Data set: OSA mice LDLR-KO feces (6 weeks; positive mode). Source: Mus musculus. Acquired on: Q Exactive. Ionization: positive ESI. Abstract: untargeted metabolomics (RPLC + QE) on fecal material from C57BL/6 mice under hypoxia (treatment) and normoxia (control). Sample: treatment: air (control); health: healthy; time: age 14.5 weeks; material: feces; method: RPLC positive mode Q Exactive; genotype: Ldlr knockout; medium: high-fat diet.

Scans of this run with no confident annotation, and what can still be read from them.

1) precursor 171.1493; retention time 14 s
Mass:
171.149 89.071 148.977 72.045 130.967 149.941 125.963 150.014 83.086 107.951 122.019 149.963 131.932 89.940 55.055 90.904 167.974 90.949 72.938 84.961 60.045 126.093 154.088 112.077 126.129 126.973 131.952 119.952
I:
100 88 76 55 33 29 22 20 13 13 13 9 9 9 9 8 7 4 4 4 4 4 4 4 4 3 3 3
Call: [M+H]+ of C9H18N2O; a weak lead is 3-Cyclohexyl-1,1-dimethylurea, CN(C)C(=O)NC1CCCCC1 or something close to it.

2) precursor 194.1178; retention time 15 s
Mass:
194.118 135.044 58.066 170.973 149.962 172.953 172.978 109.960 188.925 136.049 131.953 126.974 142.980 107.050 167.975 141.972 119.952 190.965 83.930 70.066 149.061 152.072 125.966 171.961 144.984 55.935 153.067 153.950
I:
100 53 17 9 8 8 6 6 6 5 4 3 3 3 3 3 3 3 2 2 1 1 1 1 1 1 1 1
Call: Best ion formula, uncertain: C11H16NO2+.
Peak assignments: 194.118 C11H16NO2+ (precursor) | 135.044 C8H7O2+ loss of C3H9N | 107.050 C7H7O+ loss of C4H9NO | 58.066 C3H8N+
Candidates for C11H16NO2 [M]+, with the chance of each: (3-carboxyphenyl)methyl-trimethylazanium, C[N+](C)(C)Cc1cccc(C(=O)O)c1 28% | (4-carboxyphenyl)methyl-trimethylazanium, C[N+](C)(C)Cc1ccc(C(=O)O)cc1 5% | not listed 67%

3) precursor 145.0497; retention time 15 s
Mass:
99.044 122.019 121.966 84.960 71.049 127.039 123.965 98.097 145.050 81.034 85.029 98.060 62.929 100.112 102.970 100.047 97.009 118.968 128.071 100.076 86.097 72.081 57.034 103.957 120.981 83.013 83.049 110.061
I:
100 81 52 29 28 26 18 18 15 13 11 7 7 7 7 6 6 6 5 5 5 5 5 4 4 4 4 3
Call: Ion formula C6H9O4+; adduct and structure open. Some main peaks are unassigned, so the spectrum may be mixed.

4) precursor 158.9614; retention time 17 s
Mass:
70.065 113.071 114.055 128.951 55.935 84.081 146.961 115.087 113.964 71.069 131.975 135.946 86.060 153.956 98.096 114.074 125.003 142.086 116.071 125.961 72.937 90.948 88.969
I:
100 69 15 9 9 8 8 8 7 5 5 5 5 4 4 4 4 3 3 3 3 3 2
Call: Likely iron adduct ion: FeC3H5NO3+. A better scan would help confirm this.

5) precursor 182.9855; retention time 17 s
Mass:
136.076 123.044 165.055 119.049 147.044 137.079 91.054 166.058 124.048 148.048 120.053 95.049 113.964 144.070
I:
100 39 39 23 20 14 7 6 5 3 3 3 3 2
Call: Likely iron adduct ion: FeC5H7N2O2+. A better scan would help confirm this.

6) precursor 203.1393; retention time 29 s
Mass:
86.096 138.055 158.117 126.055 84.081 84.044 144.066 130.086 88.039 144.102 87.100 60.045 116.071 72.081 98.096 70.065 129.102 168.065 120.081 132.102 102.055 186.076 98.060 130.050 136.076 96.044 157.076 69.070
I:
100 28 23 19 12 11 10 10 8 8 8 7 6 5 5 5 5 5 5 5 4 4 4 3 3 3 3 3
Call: Ion C9H19N2O3+, likely [M+H]+ of C9H18N2O3; structure open. Class: Carboxylic acids and derivatives.
Peak assignments: 158.117 C8H16NO2+ loss of CH3NO | 144.102 C7H14NO2+ loss of C2H5NO | 144.066 C6H10NO3+ loss of C3H9N | 132.102 C6H14NO2+ loss of C3H5NO | 130.086 C6H12NO2+ loss of C3H7NO | 129.102 C6H13N2O+ loss of C3H6O2 | 126.055 C6H8NO2+ loss of C3H11NO | 120.081 C8H10N+ loss of CH9NO3 | 116.071 C5H10NO2+ loss of C4H9NO | 102.055 C4H8NO2+ | 98.096 C6H12N+ | 88.039 C3H6NO2+ | 86.096 C5H12N+ | 84.081 C5H10N+ | 84.044 C4H6NO+ | 72.081 C4H10N+ | 70.065 C4H8N+ | 60.045 C2H6NO+

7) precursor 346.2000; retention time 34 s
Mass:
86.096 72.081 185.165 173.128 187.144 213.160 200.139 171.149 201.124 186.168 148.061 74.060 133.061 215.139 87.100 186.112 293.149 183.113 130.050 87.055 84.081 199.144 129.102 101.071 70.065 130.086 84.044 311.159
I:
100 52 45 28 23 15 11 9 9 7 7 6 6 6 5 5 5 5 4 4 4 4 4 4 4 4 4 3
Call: Ion C15H28N3O6+, likely [M+H]+ of C15H27N3O6; structure open. Class: Polypeptides.
Peak assignments: 293.149 C15H21N2O4+ loss of 2 H2O + NH3 | 215.139 C10H19N2O3+ | 213.160 C11H21N2O2+ | 201.124 C9H17N2O3+ | 200.139 C9H18N3O2+ | 187.144 C9H19N2O2+ | 186.112 C9H16NO3+ | 185.165 C10H21N2O+ | 183.113 C9H15N2O2+ | 173.128 C8H17N2O2+ | 171.149 C9H19N2O+ | 148.061 C5H10NO4+ | 133.061 C4H9N2O3+ | 130.050 C5H8NO3+ | 87.055 C3H7N2O+ | 86.096 C5H12N+ | 84.081 C5H10N+ | 74.060 C3H8NO+ | 72.081 C4H10N+
Candidates for C15H27N3O6 [M+H]+, with the chance of each: Val-Leu-Asp, CC(C)CC(NC(=O)C(N)C(C)C)C(=O)NC(CC(=O)O)C(=O)O 11% | Val-Ile-Asp, CCC(C)C(NC(=O)C(N)C(C)C)C(=O)NC(CC(=O)O)C(=O)O 5% | Leu-Val-Asp, CC(C)CC(N)C(=O)NC(C(=O)NC(CC(=O)O)C(=O)O)C(C)C 3% | not listed 81%

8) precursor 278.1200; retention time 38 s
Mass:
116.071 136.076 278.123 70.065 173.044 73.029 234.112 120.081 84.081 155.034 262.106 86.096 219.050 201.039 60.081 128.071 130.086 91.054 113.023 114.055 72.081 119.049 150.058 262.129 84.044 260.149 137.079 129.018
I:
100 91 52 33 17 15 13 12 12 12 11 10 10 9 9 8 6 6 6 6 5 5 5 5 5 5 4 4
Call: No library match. Formula: undetermined. Low-mass fragments fit 120.081 C8H10N+, 116.071 C5H10NO2+, 114.055 C5H8NO2+, 91.054 C7H7+, 86.096 C5H12N+, 84.081 C5H10N+, 73.029 C3H5O2+, 72.081 C4H10N+, 70.065 C4H8N+, 60.081 C3H10N+. Commonly read as 70.065 (proline immonium), though other structures fit.

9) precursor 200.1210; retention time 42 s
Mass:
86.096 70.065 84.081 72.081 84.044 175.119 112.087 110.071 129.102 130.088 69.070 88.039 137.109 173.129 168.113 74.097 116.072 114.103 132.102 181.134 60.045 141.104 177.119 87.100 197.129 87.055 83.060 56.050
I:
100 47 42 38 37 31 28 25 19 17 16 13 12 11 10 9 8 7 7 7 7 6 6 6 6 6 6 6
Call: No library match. Formula: undetermined. Low-mass fragments fit 86.096 C5H12N+, 84.081 C5H10N+, 83.060 C4H7N2+, 74.097 C4H12N+, 72.081 C4H10N+, 70.065 C4H8N+, 69.070 C5H9+, 56.050 C3H6N+. Commonly read as 86.096 (leucine or isoleucine immonium), 84.081 (lysine or pipecolate immonium), 70.065 (proline immonium), though other structures fit.

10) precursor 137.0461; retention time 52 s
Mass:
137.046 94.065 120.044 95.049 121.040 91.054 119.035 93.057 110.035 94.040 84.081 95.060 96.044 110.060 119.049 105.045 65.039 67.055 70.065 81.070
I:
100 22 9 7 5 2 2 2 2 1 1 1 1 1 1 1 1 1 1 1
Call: Ion C5H5N4O+, likely [M+H]+ of C5H4N4O; structure open.

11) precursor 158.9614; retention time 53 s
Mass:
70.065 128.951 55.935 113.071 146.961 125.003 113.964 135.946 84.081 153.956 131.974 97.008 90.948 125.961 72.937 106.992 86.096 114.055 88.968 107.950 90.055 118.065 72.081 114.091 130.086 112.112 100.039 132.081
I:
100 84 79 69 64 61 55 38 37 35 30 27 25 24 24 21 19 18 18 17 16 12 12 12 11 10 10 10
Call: Likely iron adduct ion: FeC3H5NO3+.

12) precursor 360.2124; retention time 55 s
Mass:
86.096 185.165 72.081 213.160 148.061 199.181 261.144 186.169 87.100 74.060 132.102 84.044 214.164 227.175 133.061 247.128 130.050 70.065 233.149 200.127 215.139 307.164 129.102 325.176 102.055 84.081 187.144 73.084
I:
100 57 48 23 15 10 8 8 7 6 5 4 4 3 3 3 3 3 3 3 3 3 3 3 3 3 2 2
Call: [M+H]+ of C16H29N3O6; a weak lead is Leu-Val-Glu, CC(C)CC(N)C(=O)NC(C(=O)NC(CCC(=O)O)C(=O)O)C(C)C or something close to it. Class: Polypeptides.
Peak assignments: 261.144 C11H21N2O5+ loss of C5H9NO | 213.160 C11H21N2O2+ | 199.181 C11H23N2O+ | 185.165 C10H21N2O+ | 148.061 C5H10NO4+ | 132.102 C6H14NO2+ | 86.096 C5H12N+ | 74.060 C3H8NO+ | 72.081 C4H10N+
Candidates for C16H29N3O6 [M+H]+, with the chance of each: Leu-Val-Glu, CC(C)CC(N)C(=O)NC(C(=O)NC(CCC(=O)O)C(=O)O)C(C)C 8% | Val-Leu-Glu, CC(C)CC(NC(=O)C(N)C(C)C)C(=O)NC(CCC(=O)O)C(=O)O 6% | not listed 86%

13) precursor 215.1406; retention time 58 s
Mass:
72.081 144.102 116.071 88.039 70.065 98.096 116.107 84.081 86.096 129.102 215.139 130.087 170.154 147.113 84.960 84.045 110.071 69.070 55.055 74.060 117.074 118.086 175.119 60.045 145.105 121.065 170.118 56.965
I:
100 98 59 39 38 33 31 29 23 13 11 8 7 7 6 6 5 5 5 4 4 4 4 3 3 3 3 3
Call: Ion C10H19N2O3+, likely [M+H]+ of C10H18N2O3; structure open. Class: Carboxylic acids and derivatives.
Peak assignments: 215.139 C10H19N2O3+ (precursor) | 147.113 C6H15N2O2+ loss of C4H4O | 144.102 C7H14NO2+ loss of C3H5NO | 130.087 C6H12NO2+ loss of C4H7NO | 129.102 C6H13N2O+ loss of C4H6O2 | 116.107 C6H14NO+ loss of C4H5NO2 | 116.071 C5H10NO2+ loss of C5H9NO | 98.096 C6H12N+ | 88.039 C3H6NO2+ | 86.096 C5H12N+ | 84.081 C5H10N+ | 84.045 C4H6NO+ | 74.060 C3H8NO+ | 72.081 C4H10N+ | 70.065 C4H8N+ | 69.070 C5H9+ | 55.055 C4H7+

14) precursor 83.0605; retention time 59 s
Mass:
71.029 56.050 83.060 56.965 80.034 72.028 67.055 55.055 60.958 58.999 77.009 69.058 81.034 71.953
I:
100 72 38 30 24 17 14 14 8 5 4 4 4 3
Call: Best ion formula, uncertain: C4H7N2+. A better scan would help confirm this. Some main peaks are unassigned, so the spectrum may be mixed.

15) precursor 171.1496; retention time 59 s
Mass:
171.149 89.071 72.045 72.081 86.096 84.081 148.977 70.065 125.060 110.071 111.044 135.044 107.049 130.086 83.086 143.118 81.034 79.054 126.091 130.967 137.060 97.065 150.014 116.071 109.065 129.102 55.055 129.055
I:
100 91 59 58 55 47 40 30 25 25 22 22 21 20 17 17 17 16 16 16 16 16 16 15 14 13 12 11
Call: Best ion formula, uncertain: C9H19N2O+.
Peak assignments: 171.149 C9H19N2O+ (precursor) | 143.118 C7H15N2O+ loss of C2H4 | 129.102 C6H13N2O+ loss of C3H6 | 126.091 C7H12NO+ loss of C2H7N | 97.065 C6H9O+ loss of C3H10N2 | 89.071 C3H9N2O+ loss of C6H10 | 86.096 C5H12N+ loss of C4H7NO | 84.081 C5H10N+ loss of C4H9NO | 83.086 C6H11+ loss of C3H8N2O | 81.034 C5H5O+ loss of C4H14N2 | 79.054 C6H7+ loss of C3H12N2O | 72.081 C4H10N+ loss of C5H9NO | 72.045 C3H6NO+ loss of C6H13N | 70.065 C4H8N+ | 55.055 C4H7+
Candidates for C9H18N2O [M+H]+, with the chance of each: 3-Cyclohexyl-1,1-dimethylurea, CN(C)C(=O)NC1CCCCC1 10% | not listed 90%

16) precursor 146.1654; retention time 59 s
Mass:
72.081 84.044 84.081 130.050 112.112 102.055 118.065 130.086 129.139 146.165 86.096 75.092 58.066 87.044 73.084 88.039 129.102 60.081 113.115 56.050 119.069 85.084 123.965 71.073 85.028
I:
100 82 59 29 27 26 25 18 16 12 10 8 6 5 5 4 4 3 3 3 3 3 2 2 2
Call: [M+H]+ of C7H19N3: spermidine, NCCCCNCCCN. Some main peaks are unassigned, so the spectrum may be mixed.

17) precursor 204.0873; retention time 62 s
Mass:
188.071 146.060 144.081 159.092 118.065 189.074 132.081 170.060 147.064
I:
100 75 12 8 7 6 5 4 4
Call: Best ion formula, uncertain: C8H14NO5+. A better scan would help confirm this. Some main peaks are unassigned, so the spectrum may be mixed.

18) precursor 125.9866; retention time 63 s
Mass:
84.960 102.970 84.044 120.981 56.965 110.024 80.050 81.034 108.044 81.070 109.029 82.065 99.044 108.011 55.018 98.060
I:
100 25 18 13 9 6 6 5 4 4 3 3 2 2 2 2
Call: Likely calcium adduct ion: CaC3H4NO2+.

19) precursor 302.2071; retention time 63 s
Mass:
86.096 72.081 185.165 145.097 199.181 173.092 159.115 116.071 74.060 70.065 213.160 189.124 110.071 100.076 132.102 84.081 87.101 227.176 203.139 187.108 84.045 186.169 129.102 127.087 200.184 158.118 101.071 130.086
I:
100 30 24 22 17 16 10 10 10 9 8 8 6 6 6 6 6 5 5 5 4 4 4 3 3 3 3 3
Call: [M+H]+ of C14H27N3O4; a weak lead is Val-Ala-Ile, CCC(C)C(NC(=O)C(C)NC(=O)C(N)C(C)C)C(=O)O or something close to it. Class: Polypeptides.
Peak assignments: 227.176 C12H23N2O2+ loss of C2H5NO2 | 213.160 C11H21N2O2+ loss of C3H7NO2 | 203.139 C9H19N2O3+ loss of C5H9NO | 199.181 C11H23N2O+ | 189.124 C8H17N2O3+ | 187.108 C8H15N2O3+ | 185.165 C10H21N2O+ | 173.092 C7H13N2O3+ | 145.097 C6H13N2O2+ | 132.102 C6H14NO2+ | 116.071 C5H10NO2+ | 110.071 C5H8N3+ | 100.076 C5H10NO+ | 86.096 C5H12N+ | 84.081 C5H10N+ | 74.060 C3H8NO+ | 72.081 C4H10N+ | 70.065 C4H8N+
